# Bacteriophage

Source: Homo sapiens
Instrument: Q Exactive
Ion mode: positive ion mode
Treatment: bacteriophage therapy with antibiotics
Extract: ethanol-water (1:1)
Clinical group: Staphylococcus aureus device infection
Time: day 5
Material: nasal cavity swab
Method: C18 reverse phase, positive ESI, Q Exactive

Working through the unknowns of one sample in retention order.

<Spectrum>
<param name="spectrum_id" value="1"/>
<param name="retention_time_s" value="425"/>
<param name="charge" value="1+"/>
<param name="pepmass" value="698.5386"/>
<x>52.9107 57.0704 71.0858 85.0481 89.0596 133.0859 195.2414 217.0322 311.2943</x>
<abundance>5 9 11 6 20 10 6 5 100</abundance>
<label>"" "C4H9+" "C5H11+" "" "C4H9O2+" "C6H13O3+" "" "" "C20H39O2+"</label>
</Spectrum>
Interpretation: [M+NH4]+ of C36H72O11; probably CCCCCCCCCCCCCCCCCC(=O)OCCOCCOCCOCCOCCOCCOCCOCCOCCO or a near isomer. Likely class: Fatty Acyls.
Candidates for C36H72O11 [M+NH4]+, with the chance of each: CCCCCCCCCCCCCCCCCC(=O)OCCOCCOCCOCCOCCOCCOCCOCCOCCO, p=0.72; none of these, p=0.28

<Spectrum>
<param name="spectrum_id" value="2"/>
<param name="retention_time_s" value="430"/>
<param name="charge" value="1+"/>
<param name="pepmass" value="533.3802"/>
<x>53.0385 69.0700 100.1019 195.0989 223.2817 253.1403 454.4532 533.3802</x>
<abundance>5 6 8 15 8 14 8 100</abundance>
<label>"C4H5+" "C5H9+" "" "C9H16NaO3+" "" "C12H22NaO4+" "" "precursor"</label>
</Spectrum>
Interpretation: Ion formula probably C30H54NaO6+. Likely class: Glycerolipids. This ion alone may not settle the call.

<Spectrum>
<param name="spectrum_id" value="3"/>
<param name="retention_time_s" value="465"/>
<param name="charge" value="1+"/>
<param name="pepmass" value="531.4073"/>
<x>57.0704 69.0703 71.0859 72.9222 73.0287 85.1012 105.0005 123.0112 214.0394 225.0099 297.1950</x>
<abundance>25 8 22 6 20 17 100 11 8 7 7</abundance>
<label>"C4H9+" "C5H9+" "C5H11+" "" "C3H5O2+" "C6H13+" "C3H5O2S+" "C3H7O3S+" "" "" ""</label>
</Spectrum>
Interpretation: [M+H]+ of C30H58O5S; probably CCCCCCCCCCCCOC(=O)CCSCCC(=O)OCCCCCCC(O)CCCCC or a near isomer.
Candidates for C30H58O5S [M+H]+, with the chance of each: Didodecyl 3,3'-sulphinylbispropionate, CCCCCCCCCCCCOC(=O)CC[S+]([O-])CCC(=O)OCCCCCCCCCCCC, p=0.30; CCCCCCCCCCCCOC(=O)CCSCCC(=O)OCCCCCCC(O)CCCCC, p=0.05; CCCCCCCCCCCCOC(=O)CCSCC(O)C(=O)OCCCCCCCCCCCC, p=0.04; CC(C)CCCCCCCCCOC(=O)CC[S+]([O-])CCC(=O)OCCCCCCCCCC(C)C (in silico), p=0.03; CCCCCCCCCCCCOC(=O)CCSCCC(=O)OCCCCCCCCCCCCO (in silico), p=0.03; none of these, p=0.55
